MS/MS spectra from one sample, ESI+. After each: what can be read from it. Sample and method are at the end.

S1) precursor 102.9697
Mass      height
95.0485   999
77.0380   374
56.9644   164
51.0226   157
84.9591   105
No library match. No confident formula. Precursor loses H2O to 84.9591, CH2O2 to 56.9644. tR 5.0 min.

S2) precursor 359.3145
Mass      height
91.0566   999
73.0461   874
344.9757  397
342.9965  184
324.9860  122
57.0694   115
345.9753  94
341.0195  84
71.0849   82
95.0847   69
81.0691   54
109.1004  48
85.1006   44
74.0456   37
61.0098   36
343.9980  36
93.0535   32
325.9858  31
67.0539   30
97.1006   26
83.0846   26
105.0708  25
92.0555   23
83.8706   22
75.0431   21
Peaks explained: 71.0849 C5H11+, 57.0694 C4H9+. Composition C21H43O4+; not identified further. Much of the strong signal is not assigned to this ion. tR 5.0 min.

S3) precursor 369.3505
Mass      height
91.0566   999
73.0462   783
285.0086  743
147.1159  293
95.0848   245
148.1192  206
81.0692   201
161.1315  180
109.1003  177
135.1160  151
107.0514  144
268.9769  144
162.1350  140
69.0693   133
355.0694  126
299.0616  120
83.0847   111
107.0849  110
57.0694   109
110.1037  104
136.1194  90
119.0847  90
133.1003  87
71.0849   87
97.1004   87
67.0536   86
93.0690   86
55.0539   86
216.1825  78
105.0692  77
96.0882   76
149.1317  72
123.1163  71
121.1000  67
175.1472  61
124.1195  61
Composition C27H45+; not identified further. A better scan would help confirm this. Much of the strong signal is not assigned to this ion. tR 4.9 min.

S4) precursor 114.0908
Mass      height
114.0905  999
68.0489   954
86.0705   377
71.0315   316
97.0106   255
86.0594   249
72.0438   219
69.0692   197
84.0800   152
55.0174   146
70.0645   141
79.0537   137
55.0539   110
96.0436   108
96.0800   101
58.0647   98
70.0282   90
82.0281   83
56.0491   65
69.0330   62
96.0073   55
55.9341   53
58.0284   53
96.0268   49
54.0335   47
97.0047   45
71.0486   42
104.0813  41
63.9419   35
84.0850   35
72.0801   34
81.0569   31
C6H12NO+; most likely C6H11NO as [M+H]+. No structure assigned. Estimated probability 0.72. tR 5.0 min.
Ranked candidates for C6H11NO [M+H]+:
- Caprolactam, OC1=NCCCCC1 (0.33)
- 2-imino-4-methylpentanal, CC(C)CC(=N)C=O (0.05)
- 2-iminohexanal, CCCCC(=N)C=O (0.05)
- none of these (0.57)

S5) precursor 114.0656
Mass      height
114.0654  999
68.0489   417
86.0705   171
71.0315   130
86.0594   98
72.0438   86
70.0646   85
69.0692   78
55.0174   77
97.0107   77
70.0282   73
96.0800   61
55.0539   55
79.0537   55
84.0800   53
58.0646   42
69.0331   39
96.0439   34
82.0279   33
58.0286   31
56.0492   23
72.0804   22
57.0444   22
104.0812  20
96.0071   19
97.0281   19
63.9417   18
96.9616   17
C4H8N3O+; most likely C4H7N3O as [M+H]+. No structure assigned. tR 5.0 min.

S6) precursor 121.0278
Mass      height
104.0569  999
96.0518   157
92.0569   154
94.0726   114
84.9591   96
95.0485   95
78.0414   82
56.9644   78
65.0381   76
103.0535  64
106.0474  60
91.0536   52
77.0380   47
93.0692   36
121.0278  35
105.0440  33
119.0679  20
Composition C7H5O2+; not identified further. May be an in-source fragment. Much of the strong signal is not assigned to this ion. tR 5.0 min.

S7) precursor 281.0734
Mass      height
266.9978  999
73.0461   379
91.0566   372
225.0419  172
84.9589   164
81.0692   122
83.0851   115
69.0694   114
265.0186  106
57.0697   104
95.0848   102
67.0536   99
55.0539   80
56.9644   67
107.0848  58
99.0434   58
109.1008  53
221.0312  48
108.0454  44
Reads as siloxane background ion. Estimated probability 0.95. tR 5.0 min.

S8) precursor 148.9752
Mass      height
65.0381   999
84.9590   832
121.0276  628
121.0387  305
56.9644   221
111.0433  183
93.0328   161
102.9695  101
Reads as inorganic or metal-containing ion. A better scan would help confirm this. Estimated probability 0.78. tR 5.0 min.

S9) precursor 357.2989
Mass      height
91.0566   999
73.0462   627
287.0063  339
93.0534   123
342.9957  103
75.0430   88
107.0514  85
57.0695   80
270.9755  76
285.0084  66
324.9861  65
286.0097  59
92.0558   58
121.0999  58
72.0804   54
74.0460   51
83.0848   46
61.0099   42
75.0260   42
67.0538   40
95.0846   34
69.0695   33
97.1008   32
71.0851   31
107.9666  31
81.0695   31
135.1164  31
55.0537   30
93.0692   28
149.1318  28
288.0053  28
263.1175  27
Ion formula probably C21H41O4+. Much of the strong signal is not assigned to this ion. tR 5.0 min.

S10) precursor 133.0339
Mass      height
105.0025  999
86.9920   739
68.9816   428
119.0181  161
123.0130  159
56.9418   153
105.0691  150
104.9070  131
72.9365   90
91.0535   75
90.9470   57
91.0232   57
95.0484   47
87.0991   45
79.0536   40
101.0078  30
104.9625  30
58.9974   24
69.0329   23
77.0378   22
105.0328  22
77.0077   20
Likely magnesium adduct ion: MgC3H9O4+. Estimated probability 0.97. tR 5.0 min.

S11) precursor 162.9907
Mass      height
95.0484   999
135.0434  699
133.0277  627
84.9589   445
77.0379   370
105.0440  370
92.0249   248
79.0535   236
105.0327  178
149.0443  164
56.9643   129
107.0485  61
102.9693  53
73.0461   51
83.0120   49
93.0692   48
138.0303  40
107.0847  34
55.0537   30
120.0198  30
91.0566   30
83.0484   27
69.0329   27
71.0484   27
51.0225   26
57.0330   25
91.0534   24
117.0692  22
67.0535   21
Likely calcium adduct ion: CaC3H7O5+. Estimated probability 0.51. tR 5.0 min.

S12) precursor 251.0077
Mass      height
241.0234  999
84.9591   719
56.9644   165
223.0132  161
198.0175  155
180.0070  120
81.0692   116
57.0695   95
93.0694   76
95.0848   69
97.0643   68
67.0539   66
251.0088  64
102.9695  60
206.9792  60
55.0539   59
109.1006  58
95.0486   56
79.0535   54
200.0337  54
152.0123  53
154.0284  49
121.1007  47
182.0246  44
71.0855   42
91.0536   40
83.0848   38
Likely calcium adduct ion: CaC7H7N4O4+. Estimated probability 0.51. tR 5.0 min.

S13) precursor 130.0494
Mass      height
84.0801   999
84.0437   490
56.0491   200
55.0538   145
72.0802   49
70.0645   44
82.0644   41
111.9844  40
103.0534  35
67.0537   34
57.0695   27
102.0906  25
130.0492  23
Peaks explained: 84.0437 C4H6NO+, 56.0491 C3H6N+, 55.0538 C4H7+. C5H8NO3+; most likely C5H7NO3 as [M+H]+. No structure assigned. tR 4.9 min.

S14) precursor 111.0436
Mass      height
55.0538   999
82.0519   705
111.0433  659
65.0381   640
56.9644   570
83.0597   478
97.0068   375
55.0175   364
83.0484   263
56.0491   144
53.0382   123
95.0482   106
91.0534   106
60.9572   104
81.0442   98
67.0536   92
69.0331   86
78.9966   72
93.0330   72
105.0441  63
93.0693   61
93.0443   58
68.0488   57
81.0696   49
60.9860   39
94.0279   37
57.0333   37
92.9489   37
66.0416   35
Main product ions: 83.0484 C5H7O+, 65.0381 C5H5+, 55.0538 C4H7+, 55.0175 C3H3O+. C6H7O2+; most likely C6H6O2 as [M+H]+. No structure assigned. tR 4.9 min.

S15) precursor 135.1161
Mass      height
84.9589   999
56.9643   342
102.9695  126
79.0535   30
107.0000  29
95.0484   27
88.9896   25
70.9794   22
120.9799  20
Ion formula probably C10H15+. Another ion of the same compound would help confirm this. Much of the strong signal is not assigned to this ion. tR 5.0 min.

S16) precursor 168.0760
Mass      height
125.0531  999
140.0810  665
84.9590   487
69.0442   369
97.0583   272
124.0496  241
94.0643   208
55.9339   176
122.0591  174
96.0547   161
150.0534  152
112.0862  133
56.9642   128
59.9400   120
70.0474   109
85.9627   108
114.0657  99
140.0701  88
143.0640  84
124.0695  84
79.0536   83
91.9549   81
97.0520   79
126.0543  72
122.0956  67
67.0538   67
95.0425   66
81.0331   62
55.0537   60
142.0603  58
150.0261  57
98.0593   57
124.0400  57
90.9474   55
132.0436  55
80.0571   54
Ion formula probably C7H10N3O2+. tR 5.0 min.

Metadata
Organism or sample type: Homo sapiens
Acquired on: Orbitrap Fusion Lumos
Material: plasma (NIST SRM 1950)
Method: C18 HSS T3, positive mode
Extract: cold ethanol protein precipitation
Title: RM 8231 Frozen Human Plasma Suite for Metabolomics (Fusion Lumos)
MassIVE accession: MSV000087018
